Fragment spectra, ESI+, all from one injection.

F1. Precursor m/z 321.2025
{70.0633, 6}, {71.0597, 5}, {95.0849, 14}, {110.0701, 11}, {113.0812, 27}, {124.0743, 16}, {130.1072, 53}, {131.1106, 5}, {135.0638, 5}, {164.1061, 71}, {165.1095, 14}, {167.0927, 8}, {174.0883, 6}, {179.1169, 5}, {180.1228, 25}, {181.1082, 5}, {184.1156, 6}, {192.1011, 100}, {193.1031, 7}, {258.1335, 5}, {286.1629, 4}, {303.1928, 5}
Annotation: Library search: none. Formula candidates: C15H25N6O2+, score 0.13. By mass alone: 113.0812 C4H9N4+, 110.0701 C5H8N3+, 95.0849 C7H11+, 71.0597 C3H7N2+. Retention 2.7 min.

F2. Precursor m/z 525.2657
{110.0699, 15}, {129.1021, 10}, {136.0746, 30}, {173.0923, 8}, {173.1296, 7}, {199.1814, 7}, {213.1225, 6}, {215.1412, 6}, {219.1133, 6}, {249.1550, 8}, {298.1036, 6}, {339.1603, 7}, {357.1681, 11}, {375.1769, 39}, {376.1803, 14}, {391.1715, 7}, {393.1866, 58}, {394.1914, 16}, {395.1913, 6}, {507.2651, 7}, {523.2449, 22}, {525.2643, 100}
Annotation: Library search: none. No formula scored well. By mass alone: 129.1021 C6H13N2O+, 110.0699 C5H8N3+. Commonly read as 110.0699 (histidine immonium), though other structures fit. Retention 2.8 min.

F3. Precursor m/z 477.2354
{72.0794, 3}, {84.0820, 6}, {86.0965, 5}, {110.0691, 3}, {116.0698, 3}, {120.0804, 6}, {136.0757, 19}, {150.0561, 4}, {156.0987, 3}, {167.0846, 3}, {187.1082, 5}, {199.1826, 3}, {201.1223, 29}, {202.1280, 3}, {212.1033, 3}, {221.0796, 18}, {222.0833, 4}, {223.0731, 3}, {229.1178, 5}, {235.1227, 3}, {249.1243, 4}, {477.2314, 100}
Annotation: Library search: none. No formula scored well. By mass alone: 120.0804 C8H10N+, 116.0698 C5H10NO2+, 86.0965 C5H12N+. Commonly read as 120.0804 (phenylalanine immonium), 86.0965 (leucine or isoleucine immonium), though other structures fit. Retention 3.0 min.

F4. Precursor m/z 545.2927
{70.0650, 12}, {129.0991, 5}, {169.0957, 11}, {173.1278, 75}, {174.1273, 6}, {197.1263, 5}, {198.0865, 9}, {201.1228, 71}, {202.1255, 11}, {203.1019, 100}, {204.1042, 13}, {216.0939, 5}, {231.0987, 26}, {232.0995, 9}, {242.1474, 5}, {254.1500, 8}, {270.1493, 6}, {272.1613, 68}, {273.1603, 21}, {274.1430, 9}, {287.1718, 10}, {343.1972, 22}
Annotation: Fragment formulas: 201.1228 C9H17N2O3+, 173.1278 C8H17N2O2+. C23H41N6O9+; most likely C23H40N6O9 as [M+H]+. No structure assigned. Retention 0.8 min.
Ranked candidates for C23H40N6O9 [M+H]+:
- CC(NC(=O)C(NC(=O)C(N)C(C)O)C(C)C)C(=O)NC(C)C(=O)N1CCCC1C(=O)NC(CO)C(=O)O 0.46
- none of these 0.54

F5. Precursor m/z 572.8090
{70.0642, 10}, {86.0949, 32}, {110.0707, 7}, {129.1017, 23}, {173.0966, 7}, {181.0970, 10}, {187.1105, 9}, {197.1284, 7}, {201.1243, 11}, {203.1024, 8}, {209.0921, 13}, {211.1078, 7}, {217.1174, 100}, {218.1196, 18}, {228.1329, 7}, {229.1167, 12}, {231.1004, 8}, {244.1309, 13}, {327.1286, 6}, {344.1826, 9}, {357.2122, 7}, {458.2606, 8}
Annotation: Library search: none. No formula scored well. By mass alone: 129.1017 C6H13N2O+, 110.0707 C5H8N3+, 70.0642 C4H8N+. Retention 2.9 min.

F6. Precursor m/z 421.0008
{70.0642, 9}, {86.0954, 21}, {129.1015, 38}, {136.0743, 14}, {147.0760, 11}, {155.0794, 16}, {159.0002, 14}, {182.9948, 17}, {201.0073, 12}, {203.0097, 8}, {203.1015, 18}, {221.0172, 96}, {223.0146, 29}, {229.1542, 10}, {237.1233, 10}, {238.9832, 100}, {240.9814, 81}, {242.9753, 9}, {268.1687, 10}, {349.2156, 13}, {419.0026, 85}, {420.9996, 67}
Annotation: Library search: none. No formula scored well. By mass alone: 129.1015 C6H13N2O+, 86.0954 C5H12N+, 70.0642 C4H8N+. Commonly read as 86.0954 (leucine or isoleucine immonium), though other structures fit. Retention 2.5 min.

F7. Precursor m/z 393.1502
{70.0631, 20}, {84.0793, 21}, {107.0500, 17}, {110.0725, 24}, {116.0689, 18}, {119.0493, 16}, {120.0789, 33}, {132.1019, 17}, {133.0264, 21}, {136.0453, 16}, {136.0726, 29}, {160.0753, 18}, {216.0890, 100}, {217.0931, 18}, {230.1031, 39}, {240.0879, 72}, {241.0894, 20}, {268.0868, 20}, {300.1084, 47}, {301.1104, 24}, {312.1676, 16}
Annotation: Fragment formulas: 300.1084 C14H14N5O3+, 230.1031 C11H12N5O+. [M+H]+ of C16H20N6O6; best candidate, uncertain: COC(=O)NC(C(=O)OC)C(O)Cc1c(C)nc2n(C)c3nc[nH]c3c(=O)n12. Retention 2.8 min.
Ranked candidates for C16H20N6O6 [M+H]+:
- COC(=O)NC(C(=O)OC)C(O)Cc1c(C)nc2n(C)c3nc[nH]c3c(=O)n12 0.51
- none of these 0.49

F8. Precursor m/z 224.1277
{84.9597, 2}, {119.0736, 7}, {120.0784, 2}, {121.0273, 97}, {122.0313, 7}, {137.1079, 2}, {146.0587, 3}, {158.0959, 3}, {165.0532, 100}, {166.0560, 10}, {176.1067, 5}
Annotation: C12H18NO3+; most likely C12H18NO3 as [M]+. No structure assigned. Retention 0.6 min.
Ranked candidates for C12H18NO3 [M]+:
- 4-Hydroxybenzoylcholine, C[N+](C)(C)CCOC(=O)c1ccc(O)cc1 0.31
- none of these 0.69

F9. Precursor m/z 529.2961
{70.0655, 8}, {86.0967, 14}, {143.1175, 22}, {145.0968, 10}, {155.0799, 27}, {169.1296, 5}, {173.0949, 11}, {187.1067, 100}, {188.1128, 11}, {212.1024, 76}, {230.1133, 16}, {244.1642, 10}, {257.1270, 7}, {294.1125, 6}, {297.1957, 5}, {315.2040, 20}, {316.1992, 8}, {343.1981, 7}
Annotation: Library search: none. No formula scored well. By mass alone: 143.1175 C7H15N2O+, 86.0967 C5H12N+, 70.0655 C4H8N+. Retention 2.4 min.

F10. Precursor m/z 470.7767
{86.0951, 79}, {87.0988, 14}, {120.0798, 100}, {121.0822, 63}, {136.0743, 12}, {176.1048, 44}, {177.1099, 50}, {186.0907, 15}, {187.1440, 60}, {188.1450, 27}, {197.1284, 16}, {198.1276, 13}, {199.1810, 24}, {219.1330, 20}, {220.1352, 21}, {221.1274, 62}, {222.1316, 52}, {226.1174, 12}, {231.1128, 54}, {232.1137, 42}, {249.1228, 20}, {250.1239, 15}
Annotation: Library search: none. No formula scored well. By mass alone: 120.0798 C8H10N+. Commonly read as 120.0798 (phenylalanine immonium), though other structures fit. Retention 2.9 min.

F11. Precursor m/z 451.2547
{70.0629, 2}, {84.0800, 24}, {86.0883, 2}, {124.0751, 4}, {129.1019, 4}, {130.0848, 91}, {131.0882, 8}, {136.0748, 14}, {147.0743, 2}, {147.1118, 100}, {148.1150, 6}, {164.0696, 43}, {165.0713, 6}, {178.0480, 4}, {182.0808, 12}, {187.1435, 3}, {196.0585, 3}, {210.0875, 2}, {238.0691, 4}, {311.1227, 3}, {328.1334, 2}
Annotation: Fragments: 164.0696 C9H10NO2+, 147.1118 C6H15N2O2+, 130.0848 C6H12NO2+. Tentative composition C22H35N4O6+. Retention 2.7 min.

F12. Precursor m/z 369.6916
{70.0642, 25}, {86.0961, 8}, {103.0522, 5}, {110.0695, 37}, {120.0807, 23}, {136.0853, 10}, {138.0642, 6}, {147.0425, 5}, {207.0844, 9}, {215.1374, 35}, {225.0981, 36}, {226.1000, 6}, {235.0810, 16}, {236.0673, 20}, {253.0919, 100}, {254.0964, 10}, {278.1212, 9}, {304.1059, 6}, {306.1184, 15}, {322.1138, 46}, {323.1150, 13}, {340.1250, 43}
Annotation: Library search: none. No formula scored well. By mass alone: 120.0807 C8H10N+, 86.0961 C5H12N+, 70.0642 C4H8N+. Commonly read as 120.0807 (phenylalanine immonium), 70.0642 (proline immonium), though other structures fit. Retention 2.9 min.

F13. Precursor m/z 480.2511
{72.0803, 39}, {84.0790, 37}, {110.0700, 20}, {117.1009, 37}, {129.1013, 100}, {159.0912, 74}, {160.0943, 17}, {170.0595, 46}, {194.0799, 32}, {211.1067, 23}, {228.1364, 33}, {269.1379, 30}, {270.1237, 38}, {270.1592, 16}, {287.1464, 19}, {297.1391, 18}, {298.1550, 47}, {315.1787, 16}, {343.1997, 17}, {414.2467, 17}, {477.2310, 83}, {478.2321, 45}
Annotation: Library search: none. No formula scored well. By mass alone: 159.0912 C10H11N2+, 117.1009 C5H13N2O+, 110.0700 C5H8N3+, 72.0803 C4H10N+. Commonly read as 159.0912 (tryptophan immonium), 110.0700 (histidine immonium), though other structures fit. Retention 2.9 min.

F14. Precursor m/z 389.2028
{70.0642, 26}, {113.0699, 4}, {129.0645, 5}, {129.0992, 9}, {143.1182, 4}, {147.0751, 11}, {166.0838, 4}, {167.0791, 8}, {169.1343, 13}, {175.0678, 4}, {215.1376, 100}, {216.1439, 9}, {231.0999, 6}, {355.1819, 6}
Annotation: Assigned ions: 215.1376 C10H19N2O3+, 70.0642 C4H8N+. C16H29N4O7+; most likely C16H28N4O7 as [M+H]+. No structure assigned. Retention 0.6 min.
Ranked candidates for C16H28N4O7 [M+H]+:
- CC(C)C(NC(=O)C1CCCN1C(=O)C(CO)NC(=O)C(N)CO)C(=O)O (in silico) 0.17
- CC(C)C(NC(=O)C1CCCN1)C(=O)NC(CO)C(=O)NC(CO)C(=O)O (in silico) 0.03
- none of these 0.80

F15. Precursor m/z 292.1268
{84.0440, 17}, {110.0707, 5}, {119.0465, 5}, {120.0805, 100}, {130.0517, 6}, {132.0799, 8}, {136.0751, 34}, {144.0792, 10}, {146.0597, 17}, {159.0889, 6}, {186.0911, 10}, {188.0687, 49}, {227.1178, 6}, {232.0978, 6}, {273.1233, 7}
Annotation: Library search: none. No formula scored well. By mass alone: 144.0792 C10H10N+, 136.0751 C8H10NO+, 132.0799 C9H10N+, 120.0805 C8H10N+, 84.0440 C4H6NO+. Commonly read as 136.0751 (tyrosine immonium), 120.0805 (phenylalanine immonium), 84.0440 (glutamate or glutamine fragment), though other structures fit. Retention 1.3 min.

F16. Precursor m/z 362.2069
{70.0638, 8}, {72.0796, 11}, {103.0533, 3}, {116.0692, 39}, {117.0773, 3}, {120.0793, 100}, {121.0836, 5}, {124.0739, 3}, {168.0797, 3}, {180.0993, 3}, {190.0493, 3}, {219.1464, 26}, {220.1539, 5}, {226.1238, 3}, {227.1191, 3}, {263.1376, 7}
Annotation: C19H28N3O4+; most likely C19H27N3O4 as [M+H]+. No structure assigned. Likely class: Carboxylic acids and derivatives. Retention 2.8 min.
Ranked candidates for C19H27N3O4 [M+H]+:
- Val-Phe-Pro, CC(C)C(N)C(=O)NC(Cc1ccccc1)C(=O)N1CCCC1C(=O)O 0.43
- none of these 0.57

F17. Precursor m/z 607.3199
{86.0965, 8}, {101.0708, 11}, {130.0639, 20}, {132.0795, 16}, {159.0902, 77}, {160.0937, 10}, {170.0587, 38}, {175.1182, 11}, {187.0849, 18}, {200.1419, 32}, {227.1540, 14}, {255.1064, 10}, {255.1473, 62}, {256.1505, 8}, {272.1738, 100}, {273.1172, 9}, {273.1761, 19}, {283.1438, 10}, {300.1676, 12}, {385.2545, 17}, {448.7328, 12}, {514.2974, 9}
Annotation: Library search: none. No formula scored well. By mass alone: 159.0902 C10H11N2+, 132.0795 C9H10N+, 130.0639 C9H8N+, 101.0708 C4H9N2O+, 86.0965 C5H12N+. Commonly read as 159.0902 (tryptophan immonium), 130.0639 (indole methylene), though other structures fit. Retention 3.1 min.

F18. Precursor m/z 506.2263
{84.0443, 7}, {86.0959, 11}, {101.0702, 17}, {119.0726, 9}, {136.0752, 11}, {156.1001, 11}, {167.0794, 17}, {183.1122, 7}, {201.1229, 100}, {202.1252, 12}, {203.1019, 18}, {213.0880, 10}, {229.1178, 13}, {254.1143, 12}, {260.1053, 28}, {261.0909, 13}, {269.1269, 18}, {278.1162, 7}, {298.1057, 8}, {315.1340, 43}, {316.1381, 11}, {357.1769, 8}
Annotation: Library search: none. No formula scored well. By mass alone: 136.0752 C8H10NO+, 101.0702 C4H9N2O+, 86.0959 C5H12N+, 84.0443 C4H6NO+. Retention 2.7 min.

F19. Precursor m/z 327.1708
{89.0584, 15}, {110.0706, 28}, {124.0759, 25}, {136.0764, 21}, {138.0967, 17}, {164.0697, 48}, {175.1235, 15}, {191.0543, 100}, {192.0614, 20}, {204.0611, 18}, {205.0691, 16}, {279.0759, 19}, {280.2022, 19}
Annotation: Tentative composition C19H23N2O3+. A better scan would help confirm this. Much of the strong signal is not assigned to this ion. Retention 3.4 min.

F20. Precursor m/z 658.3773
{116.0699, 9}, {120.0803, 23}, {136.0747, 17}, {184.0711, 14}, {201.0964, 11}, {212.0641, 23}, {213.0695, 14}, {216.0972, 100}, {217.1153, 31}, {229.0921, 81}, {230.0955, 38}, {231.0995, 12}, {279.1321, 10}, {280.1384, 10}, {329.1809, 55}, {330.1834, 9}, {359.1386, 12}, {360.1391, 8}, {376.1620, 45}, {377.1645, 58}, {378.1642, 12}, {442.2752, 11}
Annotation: C29H52N7O10+; most likely C29H51N7O10 as [M+H]+. No structure assigned. A better scan would help confirm this. Retention 3.0 min.

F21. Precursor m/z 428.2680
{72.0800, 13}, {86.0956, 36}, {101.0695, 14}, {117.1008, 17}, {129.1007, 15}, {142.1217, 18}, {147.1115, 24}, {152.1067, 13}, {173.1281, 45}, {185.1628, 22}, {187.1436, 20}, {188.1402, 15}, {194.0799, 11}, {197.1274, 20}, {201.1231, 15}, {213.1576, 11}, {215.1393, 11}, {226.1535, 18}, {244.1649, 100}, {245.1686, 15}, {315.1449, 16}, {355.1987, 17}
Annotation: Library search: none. No formula scored well. By mass alone: 147.1115 C6H15N2O2+, 142.1217 C8H16NO+, 117.1008 C5H13N2O+, 101.0695 C4H9N2O+, 86.0956 C5H12N+. Commonly read as 86.0956 (leucine or isoleucine immonium), though other structures fit. Retention 2.9 min.

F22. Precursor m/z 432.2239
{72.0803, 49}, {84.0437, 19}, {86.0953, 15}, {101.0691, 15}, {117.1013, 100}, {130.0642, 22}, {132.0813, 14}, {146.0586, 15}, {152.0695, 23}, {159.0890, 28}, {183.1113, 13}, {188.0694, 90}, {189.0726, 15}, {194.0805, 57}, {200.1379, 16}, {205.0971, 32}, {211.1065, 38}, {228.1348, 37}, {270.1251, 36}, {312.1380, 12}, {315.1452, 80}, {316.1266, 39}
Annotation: [M+H]+ of C21H29N5O5; probably CC(C)C(N)C(=O)NC(CCC(N)=O)C(=O)NC(Cc1c[nH]c2ccccc12)C(=O)O or a near isomer. Retention 2.9 min.
Ranked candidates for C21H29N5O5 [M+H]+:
- CC(C)C(N)C(=O)NC(CCC(N)=O)C(=O)NC(Cc1c[nH]c2ccccc12)C(=O)O 0.75
- none of these 0.25

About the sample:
Organism: Homo sapiens
Acquired on: maXis
Preparation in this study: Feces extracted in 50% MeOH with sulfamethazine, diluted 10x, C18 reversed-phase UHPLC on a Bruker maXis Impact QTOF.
Material: feces
Clinical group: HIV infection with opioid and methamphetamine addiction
Method: C18 RP-UHPLC, Bruker maXis Impact
Treatment: no buffer
Extract: 50% methanol
Title: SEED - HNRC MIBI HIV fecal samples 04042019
Tags: CMI, SEED, HIV, fecal, Human
Repository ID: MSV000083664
